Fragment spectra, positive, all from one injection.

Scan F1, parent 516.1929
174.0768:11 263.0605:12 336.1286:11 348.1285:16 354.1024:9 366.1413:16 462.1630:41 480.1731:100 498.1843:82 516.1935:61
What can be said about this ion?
Likely formula C19H33NO15 ([M+H]+, ion C19H34NO15+). Likely class: Organooxygen compounds. Estimated probability 0.87. Eluted at 138 s.
Annotated peaks: 174.0768 C7H12NO4+; 366.1413 C14H24NO10+; 462.1630 C19H28NO12+; 480.1731 C19H30NO13+; 498.1843 C19H32NO14+; 516.1935 C19H34NO15+ precursor

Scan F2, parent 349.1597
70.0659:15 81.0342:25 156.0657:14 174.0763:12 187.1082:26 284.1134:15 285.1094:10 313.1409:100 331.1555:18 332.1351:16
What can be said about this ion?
Likely formula C14H24N2O8 ([M+H]+, ion C14H25N2O8+). Estimated probability 0.85. Eluted at 138 s.
Annotated peaks: 70.0659 C4H8N+; 81.0342 C5H5O+; 156.0657 C7H10NO3+; 174.0763 C7H12NO4+; 187.1082 C8H15N2O3+; 284.1134 C13H18NO6+; 285.1094 C12H17N2O6+; 313.1409 C14H21N2O6+; 332.1351 C14H22NO8+

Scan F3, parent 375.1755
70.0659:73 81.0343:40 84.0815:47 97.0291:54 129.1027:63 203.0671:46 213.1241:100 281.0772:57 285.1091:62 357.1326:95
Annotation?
Mass differences fit C6H10O5 to 213.1241. Small ions: 129.1027 C6H13N2O+, 97.0291 C5H5O2+, 84.0815 C5H10N+, 81.0343 C5H5O+, 70.0659 C4H8N+. Formula: undetermined. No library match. Eluted at 138 s.

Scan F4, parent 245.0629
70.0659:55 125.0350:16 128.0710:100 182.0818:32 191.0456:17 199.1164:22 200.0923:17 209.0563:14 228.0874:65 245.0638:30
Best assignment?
Formula: undetermined. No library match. Eluted at 138 s.

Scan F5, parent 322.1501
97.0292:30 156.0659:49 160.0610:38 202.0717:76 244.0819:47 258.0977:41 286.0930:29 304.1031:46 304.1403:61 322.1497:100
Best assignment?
Likely formula C13H23NO8 ([M+H]+, ion C13H24NO8+). Estimated probability 0.85. Eluted at 138 s.
Annotated peaks: 97.0292 C5H5O2+; 156.0659 C7H10NO3+; 160.0610 C6H10NO4+; 202.0717 C8H12NO5+; 244.0819 C10H14NO6+; 258.0977 C11H16NO6+; 304.1403 C13H22NO7+; 322.1497 C13H24NO8+ precursor

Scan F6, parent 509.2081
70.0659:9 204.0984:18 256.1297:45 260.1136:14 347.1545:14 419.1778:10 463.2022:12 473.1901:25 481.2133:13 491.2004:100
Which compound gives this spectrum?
Mass differences fit H2O to 491.2004, 2 H2O to 473.1901. Small ions: 70.0659 C4H8N+. Formula: undetermined. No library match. Eluted at 138 s.

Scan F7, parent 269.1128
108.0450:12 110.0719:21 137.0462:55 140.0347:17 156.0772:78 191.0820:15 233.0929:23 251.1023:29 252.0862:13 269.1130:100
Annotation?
Best ion formula, uncertain: C12H17N2O5+. This ion alone may not settle the call. Eluted at 138 s.

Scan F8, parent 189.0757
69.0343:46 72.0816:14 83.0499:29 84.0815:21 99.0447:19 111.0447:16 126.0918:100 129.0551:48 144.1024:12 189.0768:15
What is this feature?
Mass differences fit C2H4O2 to 129.0551. Small ions: 129.0551 C6H9O3+, 126.0918 C7H12NO+, 111.0447 C6H7O2+, 99.0447 C5H7O2+, 84.0815 C5H10N+, 83.0499 C5H7O+, 69.0343 C4H5O+. Formula: undetermined. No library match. Eluted at 139 s.

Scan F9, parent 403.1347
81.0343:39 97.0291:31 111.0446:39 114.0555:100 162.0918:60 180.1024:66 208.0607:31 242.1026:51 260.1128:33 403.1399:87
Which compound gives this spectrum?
Small ions: 114.0555 C5H8NO2+, 111.0446 C6H7O2+, 97.0291 C5H5O2+, 81.0343 C5H5O+. Formula: undetermined. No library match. Eluted at 139 s.

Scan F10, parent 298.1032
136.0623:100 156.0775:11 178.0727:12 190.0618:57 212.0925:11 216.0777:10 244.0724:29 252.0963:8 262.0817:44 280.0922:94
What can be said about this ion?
Mass differences fit 3 H2O to 244.0724. Small ions: 156.0775 C6H10N3O2+, 136.0623 C5H6N5+. Formula: undetermined. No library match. Eluted at 139 s.

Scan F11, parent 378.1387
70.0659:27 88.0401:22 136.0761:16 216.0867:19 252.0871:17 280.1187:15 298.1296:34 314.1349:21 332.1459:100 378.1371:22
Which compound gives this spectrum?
Mass differences fit C6H10O5 to 216.0867. Small ions: 136.0761 C8H10NO+, 88.0401 C3H6NO2+, 70.0659 C4H8N+. Formula: undetermined. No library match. Eluted at 139 s.

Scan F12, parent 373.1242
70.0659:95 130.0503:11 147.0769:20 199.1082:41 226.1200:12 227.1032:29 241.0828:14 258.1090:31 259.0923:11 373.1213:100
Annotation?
Mass differences fit C5H8O4 to 241.0828. Small ions: 147.0769 C5H11N2O3+, 130.0503 C5H8NO3+, 70.0659 C4H8N+. Formula: undetermined. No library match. Eluted at 139 s.

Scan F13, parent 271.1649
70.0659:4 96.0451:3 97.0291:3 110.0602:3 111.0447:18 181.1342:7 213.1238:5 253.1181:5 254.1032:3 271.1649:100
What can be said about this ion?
Small ions: 111.0447 C6H7O2+, 97.0291 C5H5O2+, 96.0451 C5H6NO+, 70.0659 C4H8N+. Formula candidates: C13H23N2O4+, score 0.40. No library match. Eluted at 139 s.

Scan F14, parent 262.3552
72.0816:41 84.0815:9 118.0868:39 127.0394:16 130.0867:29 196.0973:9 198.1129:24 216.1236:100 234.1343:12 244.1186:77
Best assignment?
Formula: undetermined. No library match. Eluted at 139 s.

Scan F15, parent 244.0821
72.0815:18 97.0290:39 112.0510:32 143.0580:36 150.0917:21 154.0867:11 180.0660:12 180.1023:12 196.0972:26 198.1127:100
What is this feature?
Mass differences fit CH2O2 + H2O to 180.0660. Small ions: 154.0867 C8H12NO2+, 112.0510 C4H6N3O+, 97.0290 C5H5O2+, 72.0815 C4H10N+. Formula: undetermined. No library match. Eluted at 139 s.

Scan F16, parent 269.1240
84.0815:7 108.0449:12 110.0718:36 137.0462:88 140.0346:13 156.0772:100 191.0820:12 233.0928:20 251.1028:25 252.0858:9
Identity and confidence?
Small ions: 156.0772 C6H10N3O2+, 140.0346 C6H6NO3+, 137.0462 C5H5N4O+, 110.0718 C5H8N3+, 108.0449 C6H6NO+, 84.0815 C5H10N+. Formula candidates: C11H17N4O4+, score 0.36. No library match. Eluted at 139 s.

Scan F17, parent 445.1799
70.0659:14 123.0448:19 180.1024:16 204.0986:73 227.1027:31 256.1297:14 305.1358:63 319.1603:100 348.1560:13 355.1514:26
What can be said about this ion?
Small ions: 123.0448 C7H7O2+, 70.0659 C4H8N+. Formula: undetermined. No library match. Eluted at 139 s.

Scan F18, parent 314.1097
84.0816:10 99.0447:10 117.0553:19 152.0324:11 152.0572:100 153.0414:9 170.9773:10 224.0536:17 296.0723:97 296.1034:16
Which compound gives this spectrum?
Mass differences fit C6H10O5 to 152.0572. Small ions: 117.0553 C5H9O3+, 99.0447 C5H7O2+, 84.0816 C5H10N+. Formula: undetermined. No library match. Eluted at 140 s.

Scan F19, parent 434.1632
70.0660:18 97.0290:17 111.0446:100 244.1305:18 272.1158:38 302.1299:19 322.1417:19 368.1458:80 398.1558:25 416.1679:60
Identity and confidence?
Small ions: 111.0446 C6H7O2+, 97.0290 C5H5O2+, 70.0660 C4H8N+. Formula: undetermined. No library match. Eluted at 140 s.

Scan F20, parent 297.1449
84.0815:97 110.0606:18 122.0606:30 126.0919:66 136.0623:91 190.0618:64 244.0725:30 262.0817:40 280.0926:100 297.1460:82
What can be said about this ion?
Small ions: 136.0623 C5H6N5+, 126.0919 C7H12NO+, 122.0606 C7H8NO+, 110.0606 C6H8NO+, 84.0815 C5H10N+. Formula: undetermined. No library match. Eluted at 140 s.

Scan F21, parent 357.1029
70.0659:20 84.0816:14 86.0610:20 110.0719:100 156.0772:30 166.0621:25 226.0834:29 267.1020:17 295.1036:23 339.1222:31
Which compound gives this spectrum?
Small ions: 156.0772 C6H10N3O2+, 110.0719 C5H8N3+, 86.0610 C4H8NO+, 84.0816 C5H10N+, 70.0659 C4H8N+. Formula: undetermined. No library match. Eluted at 140 s.

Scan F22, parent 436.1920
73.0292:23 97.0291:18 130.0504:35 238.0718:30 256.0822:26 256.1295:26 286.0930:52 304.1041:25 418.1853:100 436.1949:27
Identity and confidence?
Mass differences fit C6H12O6 to 256.1295. Small ions: 130.0504 C5H8NO3+, 97.0291 C5H5O2+, 73.0292 C3H5O2+. Formula: undetermined. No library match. Eluted at 140 s.

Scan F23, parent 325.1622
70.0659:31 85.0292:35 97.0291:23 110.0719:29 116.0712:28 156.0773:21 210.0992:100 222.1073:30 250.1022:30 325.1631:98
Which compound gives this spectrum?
Small ions: 156.0773 C6H10N3O2+, 116.0712 C5H10NO2+, 110.0719 C5H8N3+, 97.0291 C5H5O2+, 85.0292 C4H5O2+, 70.0659 C4H8N+. Formula candidates: C13H21N6O4+, score 0.09. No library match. Eluted at 140 s.

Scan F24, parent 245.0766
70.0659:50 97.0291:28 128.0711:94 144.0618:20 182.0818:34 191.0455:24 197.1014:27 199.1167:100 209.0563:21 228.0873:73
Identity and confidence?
Best ion formula, uncertain: C9H13N2O6+. This spectrum alone may not be enough to confirm it. Eluted at 140 s.

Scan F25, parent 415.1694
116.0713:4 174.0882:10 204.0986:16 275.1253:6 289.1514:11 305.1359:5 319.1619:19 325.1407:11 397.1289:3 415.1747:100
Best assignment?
Small ions: 174.0882 C6H12N3O3+, 116.0713 C5H10NO2+. Formula: undetermined. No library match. Eluted at 140 s.

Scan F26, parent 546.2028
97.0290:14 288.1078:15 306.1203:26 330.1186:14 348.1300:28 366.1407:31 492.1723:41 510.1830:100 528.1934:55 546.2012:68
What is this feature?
Mass differences fit H2O to 528.1934, 2 H2O to 510.1830, 3 H2O to 492.1723, C6H12O6 to 366.1407. Small ions: 97.0290 C5H5O2+. Formula: undetermined. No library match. Eluted at 140 s.

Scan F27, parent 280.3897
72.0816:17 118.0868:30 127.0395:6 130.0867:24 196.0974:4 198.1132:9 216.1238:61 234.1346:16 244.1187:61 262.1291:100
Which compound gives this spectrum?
Small ions: 72.0816 C4H10N+. Formula: undetermined. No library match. Eluted at 141 s.

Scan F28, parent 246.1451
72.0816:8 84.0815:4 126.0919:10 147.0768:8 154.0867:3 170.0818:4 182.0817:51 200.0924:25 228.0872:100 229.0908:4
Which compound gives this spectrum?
Best ion formula, uncertain: C10H20N3O4+. Eluted at 141 s.

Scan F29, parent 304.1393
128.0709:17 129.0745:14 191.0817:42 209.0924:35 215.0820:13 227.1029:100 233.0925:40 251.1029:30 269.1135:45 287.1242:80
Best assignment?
Probably not a sample metabolite as such: calcium adduct ion, CaC8H25N4O4Na+. Estimated probability 0.53. Eluted at 141 s.

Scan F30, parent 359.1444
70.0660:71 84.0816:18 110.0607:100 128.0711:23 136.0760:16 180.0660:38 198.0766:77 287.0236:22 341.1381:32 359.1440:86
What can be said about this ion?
Best ion formula, uncertain: C15H23N2O8+. Estimated probability 0.81. Eluted at 141 s.
Structure candidates for C15H22N2O8 [M+H]+, most likely first: CC(=O)NC1C(O)C=C(C(=O)O)OC1C(O)C(O)CNC(=O)C1CC1, p=10%; something else, p=90%
Annotated peaks: 70.0660 C4H8N+; 84.0816 C5H10N+; 110.0607 C6H8NO+; 128.0711 C6H10NO2+; 136.0760 C8H10NO+; 180.0660 C9H10NO3+; 198.0766 C9H12NO4+; 359.1440 C15H23N2O8+ precursor

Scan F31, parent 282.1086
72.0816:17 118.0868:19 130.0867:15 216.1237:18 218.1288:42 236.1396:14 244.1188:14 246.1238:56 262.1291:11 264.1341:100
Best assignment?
Ion formula C12H16N3O5+; adduct and structure open. This ion alone may not settle the call. Some main peaks are unassigned, so the spectrum may be mixed. Eluted at 141 s.

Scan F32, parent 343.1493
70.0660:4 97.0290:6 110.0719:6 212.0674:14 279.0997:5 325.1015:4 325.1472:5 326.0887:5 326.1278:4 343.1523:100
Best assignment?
Small ions: 110.0719 C5H8N3+, 97.0290 C5H5O2+, 70.0660 C4H8N+. Formula: undetermined. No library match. Eluted at 141 s.

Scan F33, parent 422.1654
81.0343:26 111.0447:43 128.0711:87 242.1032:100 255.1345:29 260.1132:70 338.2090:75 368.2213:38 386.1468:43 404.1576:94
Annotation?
Mass differences fit H2O to 404.1576, 2 H2O to 386.1468, C6H10O5 to 260.1132, C6H12O6 to 242.1032. Small ions: 128.0711 C6H10NO2+, 111.0447 C6H7O2+, 81.0343 C5H5O+. Formula: undetermined. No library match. Eluted at 141 s.

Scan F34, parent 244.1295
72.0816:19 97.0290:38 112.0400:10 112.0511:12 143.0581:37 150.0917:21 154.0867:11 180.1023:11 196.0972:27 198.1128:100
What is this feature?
Best ion formula, uncertain: C10H18N3O4+. Eluted at 141 s.

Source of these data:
Source given for the study: cereal vinegar sediment (food)
MS platform: Q Exactive HF-X
Preparation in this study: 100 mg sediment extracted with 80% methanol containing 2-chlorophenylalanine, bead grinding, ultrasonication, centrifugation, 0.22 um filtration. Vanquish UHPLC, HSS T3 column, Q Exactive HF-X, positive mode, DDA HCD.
Extract: 80% methanol
Method: positive mode, HSS T3, Q Exactive HF-X
Material: cereal vinegar sediment
Title: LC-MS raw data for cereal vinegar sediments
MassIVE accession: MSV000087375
